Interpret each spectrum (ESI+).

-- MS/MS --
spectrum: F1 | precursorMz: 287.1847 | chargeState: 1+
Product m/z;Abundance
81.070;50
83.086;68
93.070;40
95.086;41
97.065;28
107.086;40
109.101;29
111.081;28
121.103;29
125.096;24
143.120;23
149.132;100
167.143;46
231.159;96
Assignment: Small ions: 149.132 C11H17+, 111.081 C7H11O+, 109.101 C8H13+, 107.086 C8H11+, 97.065 C6H9O+, 95.086 C7H11+, 93.070 C7H9+, 83.086 C6H11+, 81.070 C6H9+. Eluted at 223 s.

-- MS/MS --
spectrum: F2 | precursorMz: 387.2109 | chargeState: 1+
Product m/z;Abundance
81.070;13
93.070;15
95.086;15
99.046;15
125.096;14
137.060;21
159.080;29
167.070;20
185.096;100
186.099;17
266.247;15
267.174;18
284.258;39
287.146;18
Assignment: Small ions: 95.086 C7H11+, 93.070 C7H9+, 81.070 C6H9+. Eluted at 223 s.

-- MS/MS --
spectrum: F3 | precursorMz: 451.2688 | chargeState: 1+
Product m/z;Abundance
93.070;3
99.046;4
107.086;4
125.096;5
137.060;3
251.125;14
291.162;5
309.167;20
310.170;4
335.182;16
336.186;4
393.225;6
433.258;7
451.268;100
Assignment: Small ions: 107.086 C8H11+, 93.070 C7H9+. Eluted at 223 s.

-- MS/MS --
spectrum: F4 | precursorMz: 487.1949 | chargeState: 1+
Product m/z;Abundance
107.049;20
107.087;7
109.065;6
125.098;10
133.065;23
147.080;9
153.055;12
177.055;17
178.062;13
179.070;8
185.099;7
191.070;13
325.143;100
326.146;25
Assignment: Precursor loses C6H10O5 to 325.143. Small ions: 109.065 C7H9O+, 107.049 C7H7O+. Eluted at 224 s.

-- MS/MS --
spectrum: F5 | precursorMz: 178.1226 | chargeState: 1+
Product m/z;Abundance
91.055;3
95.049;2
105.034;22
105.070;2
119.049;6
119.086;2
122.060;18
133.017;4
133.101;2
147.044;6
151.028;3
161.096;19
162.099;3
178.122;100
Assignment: Ion C11H16NO+, likely [M+H]+ of C11H15NO; structure open. Eluted at 224 s.
Peak formulas, by exact mass: m/z 91.055 C7H7+ (loss of C4H9NO); m/z 95.049 C6H7O+ (loss of C5H9N); m/z 105.034 C7H5O+ (loss of C4H11N); m/z 105.070 C8H9+ (loss of C3H7NO); m/z 119.049 C8H7O+ (loss of C3H9N); m/z 119.086 C9H11+ (loss of C2H5NO); m/z 122.060 C7H8NO+ (loss of C4H8); m/z 133.101 C10H13+ (loss of CH3NO); m/z 161.096 C11H13O+ (loss of NH3); m/z 178.122 precursor

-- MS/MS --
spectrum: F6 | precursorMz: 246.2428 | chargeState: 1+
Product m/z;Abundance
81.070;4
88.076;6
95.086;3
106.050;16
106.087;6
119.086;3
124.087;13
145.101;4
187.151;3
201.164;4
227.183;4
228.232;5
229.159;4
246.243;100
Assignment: Best ion formula, uncertain: C14H32NO2+. Eluted at 224 s.

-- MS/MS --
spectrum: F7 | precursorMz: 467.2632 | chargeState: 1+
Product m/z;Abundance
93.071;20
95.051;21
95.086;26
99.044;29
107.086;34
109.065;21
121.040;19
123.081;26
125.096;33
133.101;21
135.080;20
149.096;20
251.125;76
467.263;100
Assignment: Small ions: 133.101 C10H13+, 109.065 C7H9O+, 107.086 C8H11+, 99.044 C5H7O2+, 95.086 C7H11+. Eluted at 225 s.

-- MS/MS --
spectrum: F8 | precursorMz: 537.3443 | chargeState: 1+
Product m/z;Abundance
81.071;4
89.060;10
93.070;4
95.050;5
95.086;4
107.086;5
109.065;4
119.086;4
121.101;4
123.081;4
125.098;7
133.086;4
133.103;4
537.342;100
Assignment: Small ions: 133.086 C6H13O3+, 119.086 C9H11+, 109.065 C7H9O+, 107.086 C8H11+, 95.086 C7H11+, 95.050 C6H7O+, 93.070 C7H9+, 89.060 C4H9O2+, 81.071 C6H9+. Commonly read as 133.086 (polyethylene glycol unit), 89.060 (polyethylene glycol unit), though other structures fit. Eluted at 225 s.

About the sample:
Source given for the study: environmental samples
MS platform: Q-Exactive
Preparation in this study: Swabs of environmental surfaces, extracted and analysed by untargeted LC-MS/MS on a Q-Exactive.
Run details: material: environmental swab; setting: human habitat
Project: MS Human Habitat Group 2
